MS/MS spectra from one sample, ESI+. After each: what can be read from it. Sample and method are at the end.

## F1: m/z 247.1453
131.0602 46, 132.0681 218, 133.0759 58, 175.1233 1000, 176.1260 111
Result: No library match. Tentative formulas, best first: C14H19N2O2+ 0.19; C12H24O3P+ 0.18; C11H23N2O2S+ 0.15. Eluted at 139 s.

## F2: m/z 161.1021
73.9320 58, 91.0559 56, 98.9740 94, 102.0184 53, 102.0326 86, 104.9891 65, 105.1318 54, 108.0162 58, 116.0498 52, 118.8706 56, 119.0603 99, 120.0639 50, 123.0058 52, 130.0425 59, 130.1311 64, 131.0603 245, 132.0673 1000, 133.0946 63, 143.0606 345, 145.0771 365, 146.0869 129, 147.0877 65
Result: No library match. Formula: undetermined. Small ions: 120.0639 C4H10NO3+. Eluted at 146 s.

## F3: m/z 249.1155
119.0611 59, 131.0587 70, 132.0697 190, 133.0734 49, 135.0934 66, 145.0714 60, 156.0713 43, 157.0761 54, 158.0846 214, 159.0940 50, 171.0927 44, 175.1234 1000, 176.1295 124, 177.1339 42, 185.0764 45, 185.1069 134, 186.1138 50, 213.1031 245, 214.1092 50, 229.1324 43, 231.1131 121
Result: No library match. Tentative formulas, best first: C12H17N4S+ 0.35; C14H18ClN2+ 0.11. Eluted at 147 s.

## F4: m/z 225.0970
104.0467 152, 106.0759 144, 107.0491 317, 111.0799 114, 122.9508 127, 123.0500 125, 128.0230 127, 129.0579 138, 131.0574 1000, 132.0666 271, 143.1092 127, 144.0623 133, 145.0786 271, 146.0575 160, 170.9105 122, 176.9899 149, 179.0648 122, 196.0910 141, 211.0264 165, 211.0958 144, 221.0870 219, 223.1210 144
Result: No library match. Tentative formulas, best first: C9H13N4O3+ 0.09. Eluted at 152 s.

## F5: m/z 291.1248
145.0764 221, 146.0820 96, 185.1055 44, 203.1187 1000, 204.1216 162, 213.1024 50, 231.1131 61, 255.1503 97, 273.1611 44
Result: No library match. Tentative formulas, best first: C16H20ClN2O+ 0.56. Top candidate: [M+H]+ of C16H19ClN2O. Assuming C16H20ClN2O+: peaks explained: 255.1503 C16H19N2O+, 185.1055 C12H13N2+. Eluted at 153 s.

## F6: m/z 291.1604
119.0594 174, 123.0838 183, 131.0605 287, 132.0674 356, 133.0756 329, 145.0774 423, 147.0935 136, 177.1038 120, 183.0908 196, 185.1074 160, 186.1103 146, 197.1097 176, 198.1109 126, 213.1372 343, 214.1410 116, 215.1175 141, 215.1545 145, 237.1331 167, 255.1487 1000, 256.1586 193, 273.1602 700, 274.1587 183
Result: Tentative composition C18H19N4+. This scan alone may not settle the call. Some main peaks are unassigned, so the spectrum may be mixed. Eluted at 158 s.

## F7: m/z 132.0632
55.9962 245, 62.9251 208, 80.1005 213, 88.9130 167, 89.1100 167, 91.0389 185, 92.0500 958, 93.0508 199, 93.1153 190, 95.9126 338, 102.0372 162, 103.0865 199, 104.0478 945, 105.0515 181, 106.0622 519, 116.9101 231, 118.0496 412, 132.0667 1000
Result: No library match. Formula: undetermined. Eluted at 163 s.

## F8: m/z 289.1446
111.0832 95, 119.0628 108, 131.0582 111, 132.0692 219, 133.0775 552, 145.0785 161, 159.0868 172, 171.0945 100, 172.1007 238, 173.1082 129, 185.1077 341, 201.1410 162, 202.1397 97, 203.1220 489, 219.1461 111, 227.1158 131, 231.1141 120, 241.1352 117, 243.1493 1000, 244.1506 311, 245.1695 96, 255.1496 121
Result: Tentative composition C18H17N4+. This ion alone may not settle the call. Some main peaks are unassigned, so the spectrum may be mixed. Eluted at 172 s.

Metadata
MS platform: impact
Sample metadata: extract: aerosol headspace collection; material: sea spray aerosol; method: injection 10 uL
Project: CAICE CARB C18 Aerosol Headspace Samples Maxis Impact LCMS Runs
